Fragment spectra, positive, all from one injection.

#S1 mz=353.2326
MID: [121.1013 111.0805 [C7H11O+]]
HIGH: [317.2112 [C20H29O3+] 198.1207 171.1493 154.1227 107.0856 [C8H11+] 95.0855 [C7H11+] 93.0699 [C7H9+] 85.0649 [C5H9O+]]
Annotation?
Ion formula C20H33O5+; adduct and structure open. This ion alone may not settle the call. Estimated probability 0.97. Observed at 10.0 min.

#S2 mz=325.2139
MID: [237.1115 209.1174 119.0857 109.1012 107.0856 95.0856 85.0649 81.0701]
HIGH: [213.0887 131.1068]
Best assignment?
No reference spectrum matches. Formula candidates: C15H34O5P+ (score 0.09, explains 89%). Small ions: 131.1068 C7H15O2+, 119.0857 C9H11+, 109.1012 C8H13+, 107.0856 C8H11+, 95.0856 C7H11+, 85.0649 C5H9O+, 81.0701 C6H9+. Observed at 10.2 min.

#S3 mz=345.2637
HIGH: [309.2429 [C19H33O3+] 295.2270 [C18H31O3+] 277.2165 [C18H29O2+] 165.1275 [C11H17O+] 139.1118 [C9H15O+] 121.1012 113.0961 [C7H13O+] 95.0856 [C7H11+] 85.1013 [C6H13+] 81.0701 [C6H9+]]
What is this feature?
Tentatively the lipid FA 18:1;O3 methyl ester (C19H36O5, [M+H]+). Estimated probability 0.54. Observed at 10.2 min.

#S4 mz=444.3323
HIGH: [237.1485 [C14H21O3+] 199.1327 [C11H19O3+] 167.1068 [C10H15O2+] 153.0912 [C9H13O2+] 135.0805 111.0805 [C7H11O+] 107.0856 [C8H11+] 99.0441 [C5H7O2+] 93.0700 [C7H9+] 89.0598]
Annotation?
Best ion formula, uncertain: C24H46NO6+. This ion alone may not settle the call. Estimated probability 0.88. Observed at 10.0 min.

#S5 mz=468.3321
HIGH: [241.1433 [C13H21O4+] 223.1329 [C13H19O3+] 167.1069 [C10H15O2+] 151.1119 [C10H15O+] 111.0805 [C7H11O+] 109.0649 [C7H9O+] 107.0856 [C8H11+] 99.0441 [C5H7O2+] 95.0855 [C7H11+] 93.0699 [C7H9+]]
Which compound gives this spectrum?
Ion formula C26H46NO6+; adduct and structure open. This scan alone may not settle the call. Estimated probability 0.95. Observed at 10.1 min.

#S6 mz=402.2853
MID: [195.1381 [C12H19O2+] 185.1175 [C10H17O3+] 183.1019 [C10H15O3+] 167.1069 [C10H15O2+] 153.0912 [C9H13O2+] 123.0805 85.0650 [C5H9O+]]
HIGH: [213.1486 [C12H21O3+] 181.1224 [C11H17O2+] 111.0806 [C7H11O+]]
What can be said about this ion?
C21H40NO6+; most likely C21H36O6 as [M+NH4]+. No structure assigned. Estimated probability 0.85. Observed at 9.9 min.

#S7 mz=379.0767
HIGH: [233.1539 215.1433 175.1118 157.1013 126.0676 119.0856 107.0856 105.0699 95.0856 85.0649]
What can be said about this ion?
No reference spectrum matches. No confident formula. Small ions: 157.1013 C12H13+, 119.0856 C9H11+, 107.0856 C8H11+, 105.0699 C8H9+, 95.0856 C7H11+, 85.0649 C5H9O+. Observed at 10.2 min.

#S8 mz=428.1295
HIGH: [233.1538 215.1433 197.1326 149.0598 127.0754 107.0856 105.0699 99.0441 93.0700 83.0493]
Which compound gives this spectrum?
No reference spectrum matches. Formula candidates: C26H19FNO4+ (score 0.19, explains 94%); C17H22N3O10+ (score 0.15, explains 100%). Small ions: 127.0754 C7H11O2+, 107.0856 C8H11+, 105.0699 C8H9+, 99.0441 C5H7O2+, 93.0700 C7H9+, 83.0493 C5H7O+. Observed at 10.1 min.

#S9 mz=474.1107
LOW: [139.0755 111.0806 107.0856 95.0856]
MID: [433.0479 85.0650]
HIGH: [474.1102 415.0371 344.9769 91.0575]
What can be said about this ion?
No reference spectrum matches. No confident formula. Precursor loses C3H9N to 415.0371. Small ions: 139.0755 C8H11O2+, 111.0806 C7H11O+, 107.0856 C8H11+, 95.0856 C7H11+, 85.0650 C5H9O+. Observed at 10.0 min.

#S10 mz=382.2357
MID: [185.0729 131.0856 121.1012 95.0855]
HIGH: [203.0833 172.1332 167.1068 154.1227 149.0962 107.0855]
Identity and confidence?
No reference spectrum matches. Formula candidates: C17H37NO6P+ (score 0.13, explains 100%). Small ions: 172.1332 C9H18NO2+, 167.1068 C10H15O2+, 154.1227 C9H16NO+, 131.0856 C10H11+, 107.0855 C8H11+, 95.0855 C7H11+. Observed at 10.3 min.

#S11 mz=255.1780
MID: [205.1953 [C15H25+] 149.1326 [C11H17+] 135.1169 [C10H15+] 123.1169 [C9H15+] 121.1012 109.1012 [C8H13+] 107.0856 [C8H11+] 105.0370 [C4H9OS+] 95.0856 [C7H11+]]
HIGH: [255.1777 [C15H27OS+ precursor]]
Best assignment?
Best ion formula, uncertain: C15H27OS+. Estimated probability 0.76. Observed at 9.9 min.

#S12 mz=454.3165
HIGH: [437.2920 419.2811 401.2698 [C25H37O4+] 223.1326 [C13H19O3+] 209.1535 [C13H21O2+] 183.1020 [C10H15O3+] 167.1068 [C10H15O2+] 121.1012 107.0855 [C8H11+] 95.0855 [C7H11+]]
What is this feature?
C25H44NO6+; most likely C25H40O6 as [M+NH4]+. No structure assigned. Estimated probability 0.87. Observed at 10.0 min.

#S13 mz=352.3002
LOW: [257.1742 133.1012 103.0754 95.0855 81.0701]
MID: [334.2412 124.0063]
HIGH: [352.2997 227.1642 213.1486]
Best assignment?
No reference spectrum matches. No confident formula. Small ions: 103.0754 C5H11O2+, 95.0855 C7H11+, 81.0701 C6H9+. Observed at 9.9 min.

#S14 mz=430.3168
MID: [241.1799 [C14H25O3+] 167.1069 [C10H15O2+] 111.0805 [C7H11O+] 109.0649 [C7H9O+] 107.0856 [C8H11+] 99.0441 [C5H7O2+]]
HIGH: [223.1694 [C14H23O2+] 209.1172 [C12H17O3+] 205.1588 [C14H21O+] 151.0755 [C9H11O2+]]
Identity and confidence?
Best ion formula, uncertain: C23H44NO6+. This ion alone may not settle the call. Estimated probability 0.68. Observed at 9.8 min.

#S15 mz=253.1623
MID: [253.1619 [C15H25OS+ precursor] 179.0857 161.1326 [C12H17+] 133.1013 119.0856 [C9H11+] 107.0856 [C8H11+]]
HIGH: [203.1796 [C15H23+] 147.1169 [C11H15+] 125.0961 [C8H13O+] 125.0598]
Best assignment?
Best ion formula, uncertain: C15H25OS+. Estimated probability 0.75. Observed at 9.9 min.

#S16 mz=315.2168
HIGH: [225.0431 223.0638 149.0598 [C9H9O2+] 129.0547 [C6H9O3+] 121.1012 111.0441 [C6H7O2+] 109.1013 [C8H13+] 101.0598 [C5H9O2+] 95.0856 [C7H11+] 81.0701 [C6H9+]]
Annotation?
C17H31O5+; most likely C17H30O5 as [M+H]+. No structure assigned. This scan alone may not settle the call. Estimated probability 0.82. Observed at 10.0 min.

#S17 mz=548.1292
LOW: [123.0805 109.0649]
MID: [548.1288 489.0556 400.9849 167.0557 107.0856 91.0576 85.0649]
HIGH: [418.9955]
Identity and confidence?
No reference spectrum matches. No confident formula. Precursor loses C3H9N to 489.0556. Small ions: 109.0649 C7H9O+, 107.0856 C8H11+, 85.0649 C5H9O+. Observed at 10.3 min.

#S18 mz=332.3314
MID: [240.2686 [C16H34N+]]
HIGH: [332.3313 [C23H42N+ precursor] 91.0542 [C7H7+]]
Which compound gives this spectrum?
[M]+ of C23H42N: Benzyl-dimethyl-tetradecylammonium, CCCCCCCCCCCCCC[N+](C)(C)Cc1ccccc1, or an isomer much like it. Class: Benzene and substituted derivatives. Estimated probability 0.97. Observed at 10.1 min.
Structure candidates for C23H42N [M]+, most likely first: Benzyl-dimethyl-tetradecylammonium, CCCCCCCCCCCCCC[N+](C)(C)Cc1ccccc1, p=0.97; something else, p=0.03

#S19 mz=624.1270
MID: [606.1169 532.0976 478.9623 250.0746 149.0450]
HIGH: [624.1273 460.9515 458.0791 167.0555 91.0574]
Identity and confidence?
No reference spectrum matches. No confident formula. Precursor loses H2O to 606.1169. Small ions: 149.0450 C5H9O5+. Observed at 10.1 min.

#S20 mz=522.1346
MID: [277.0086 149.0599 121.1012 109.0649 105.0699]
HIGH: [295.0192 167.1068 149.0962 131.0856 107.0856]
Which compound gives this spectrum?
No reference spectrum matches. No confident formula. Small ions: 167.1068 C10H15O2+, 131.0856 C10H11+, 109.0649 C7H9O+, 107.0856 C8H11+, 105.0699 C8H9+. Observed at 10.2 min.

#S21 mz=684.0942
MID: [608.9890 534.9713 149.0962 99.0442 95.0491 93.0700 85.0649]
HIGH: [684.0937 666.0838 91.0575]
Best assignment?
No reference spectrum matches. No confident formula. Precursor loses H2O to 666.0838. Small ions: 99.0442 C5H7O2+, 95.0491 C6H7O+, 93.0700 C7H9+, 85.0649 C5H9O+. Observed at 10.2 min.

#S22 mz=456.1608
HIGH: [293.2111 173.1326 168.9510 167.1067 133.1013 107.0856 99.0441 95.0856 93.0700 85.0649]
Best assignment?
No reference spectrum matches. No confident formula. Small ions: 173.1326 C13H17+, 107.0856 C8H11+, 99.0441 C5H7O2+, 95.0856 C7H11+, 93.0700 C7H9+, 85.0649 C5H9O+. Observed at 9.9 min.

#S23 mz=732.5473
LOW: [291.2167 [C15H31O5+] 157.1223 109.0649 101.0961 [C6H13O+] 99.0805 [C6H11O+] 97.0648 [C6H9O+]]
MID: [233.1749 [C12H25O4+] 115.0754 [C6H11O2+]]
HIGH: [175.1330 [C9H19O3+] 117.0911 [C6H13O2+]]
Best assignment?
Tentatively PPG (12), CC(O)COC(C)COC(C)COC(C)COC(C)COC(C)COC(C)COC(C)COC(C)COC(C)COC(C)COC(C)CO (C36H74O13, [M+NH4]+). Estimated probability 0.67. Observed at 9.9 min.
Structure candidates for C36H74O13 [M+NH4]+, most likely first: PPG (12), CC(O)COC(C)COC(C)COC(C)COC(C)COC(C)COC(C)COC(C)COC(C)COC(C)COC(C)COC(C)CO, p=0.67; OCCCOCCCOCCCOCCCOCCCOCCCOCCCOCCCOCCCOCCCOCCCOCCCO, p=0.05; something else, p=0.28

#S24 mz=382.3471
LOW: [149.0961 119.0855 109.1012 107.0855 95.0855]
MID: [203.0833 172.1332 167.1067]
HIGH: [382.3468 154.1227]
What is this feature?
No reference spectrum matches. No confident formula. Small ions: 172.1332 C9H18NO2+, 167.1067 C10H15O2+, 154.1227 C9H16NO+, 119.0855 C9H11+, 109.1012 C8H13+, 107.0855 C8H11+, 95.0855 C7H11+. Observed at 10.3 min.

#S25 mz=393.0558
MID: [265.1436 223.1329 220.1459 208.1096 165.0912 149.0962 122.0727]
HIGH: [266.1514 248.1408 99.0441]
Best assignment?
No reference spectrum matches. No confident formula. Small ions: 165.0912 C10H13O2+, 99.0441 C5H7O2+. Observed at 10.2 min.

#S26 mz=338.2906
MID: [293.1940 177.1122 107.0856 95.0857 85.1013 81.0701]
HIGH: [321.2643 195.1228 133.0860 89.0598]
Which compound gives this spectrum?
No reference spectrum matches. No confident formula. Precursor loses NH3 to 321.2643. Small ions: 107.0856 C8H11+, 95.0857 C7H11+, 89.0598 C4H9O2+, 85.1013 C6H13+, 81.0701 C6H9+. Observed at 10.1 min.

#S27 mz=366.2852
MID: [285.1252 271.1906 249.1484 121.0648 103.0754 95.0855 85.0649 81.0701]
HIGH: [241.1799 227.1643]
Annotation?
Best ion formula, uncertain: C18H40NO6+. This scan alone may not settle the call. Some main peaks are unassigned, so the spectrum may be mixed. Observed at 10.2 min.

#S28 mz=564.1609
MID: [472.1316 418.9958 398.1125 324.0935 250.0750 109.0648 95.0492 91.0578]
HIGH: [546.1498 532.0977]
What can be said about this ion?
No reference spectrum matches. No confident formula. Precursor loses H2O to 546.1498. Small ions: 109.0648 C7H9O+, 95.0492 C6H7O+. Observed at 10.2 min.

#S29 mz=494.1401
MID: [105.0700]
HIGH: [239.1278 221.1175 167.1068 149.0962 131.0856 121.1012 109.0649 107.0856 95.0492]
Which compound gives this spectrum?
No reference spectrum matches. No confident formula. Small ions: 167.1068 C10H15O2+, 131.0856 C10H11+, 109.0649 C7H9O+, 107.0856 C8H11+, 105.0700 C8H9+, 95.0492 C6H7O+. Observed at 10.2 min.

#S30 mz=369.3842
HIGH: [369.3831 [C23H49N2O+ precursor] 324.3262 [C21H42NO+]]
What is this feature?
Likely Stearamidopropyl dimethylamine, CCCCCCCCCCCCCCCCCC(=O)NCCCN(C)C or a close isomer (C23H48N2O, [M+H]+). Estimated probability 0.81. Observed at 10.3 min.
Structure candidates for C23H48N2O [M+H]+, most likely first: Stearamidopropyl dimethylamine, CCCCCCCCCCCCCCCCCC(=O)NCCCN(C)C, p=0.81; something else, p=0.19

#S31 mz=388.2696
MID: [185.1173 [C10H17O3+] 167.1068 [C10H15O2+] 157.0861 [C8H13O3+] 139.0755 [C8H11O2+] 109.0649 [C7H9O+] 95.0856 [C7H11+]]
HIGH: [228.1960 [C13H26NO2+] 210.1853 [C13H24NO+] 209.1173 [C12H17O3+] 153.0911 [C9H13O2+]]
Best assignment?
Ion formula C20H38NO6+; adduct and structure open. This scan alone may not settle the call. Estimated probability 0.97. Observed at 10.3 min.

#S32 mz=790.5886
LOW: [324.0940 250.0753 101.0961 [C6H13O+] 99.0805 [C6H11O+] 97.0648 87.0442]
MID: [233.1749 [C12H25O4+] 115.0754 [C6H11O2+]]
HIGH: [175.1330 [C9H19O3+] 117.0910 [C6H13O2+]]
Best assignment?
Likely CC(O)COC(C)COC(C)COC(C)COC(C)COC(C)COC(C)COC(C)COC(C)COC(C)COC(C)COC(C)COC(C)CO (C39H80O14, [M+NH4]+). Estimated probability 0.75. Observed at 10.2 min.
Structure candidates for C39H80O14 [M+NH4]+, most likely first: CC(O)COC(C)COC(C)COC(C)COC(C)COC(C)COC(C)COC(C)COC(C)COC(C)COC(C)COC(C)COC(C)CO, p=0.75; something else, p=0.25

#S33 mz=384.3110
MID: [205.0803 203.1432 [C14H19O+] 149.0962 107.0855 [C8H11+]]
HIGH: [239.1642 [C14H23O3+] 221.1538 167.1068 [C10H15O2+] 121.1012 113.0597 [C6H9O2+] 95.0492 [C6H7O+]]
What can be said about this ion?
Best ion formula, uncertain: C22H42NO4+. This ion alone may not settle the call. Estimated probability 0.80. Observed at 10.2 min.

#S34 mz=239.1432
MID: [221.1536 161.1328 121.1013 113.0598 111.0805 [C7H11O+] 95.0856 [C7H11+] 95.0492 [C6H7O+]]
HIGH: [239.1436 [C17H19O+ precursor] 163.0755 105.0336 [C7H5O+]]
Best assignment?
Best ion formula, uncertain: C17H19O+. Estimated probability 0.75. Observed at 9.9 min.

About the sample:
Source given for the study: environmental samples
Acquired on: Q Exactive
Study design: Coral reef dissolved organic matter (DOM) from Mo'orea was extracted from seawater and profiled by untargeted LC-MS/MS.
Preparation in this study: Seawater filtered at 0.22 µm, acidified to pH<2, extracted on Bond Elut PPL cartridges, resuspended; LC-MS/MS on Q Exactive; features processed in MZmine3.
Setting: coral reef, Mo'orea
Material: seawater DOM (PPL extract)
Method: Q Exactive LC-MS/MS, PPL extract
Title: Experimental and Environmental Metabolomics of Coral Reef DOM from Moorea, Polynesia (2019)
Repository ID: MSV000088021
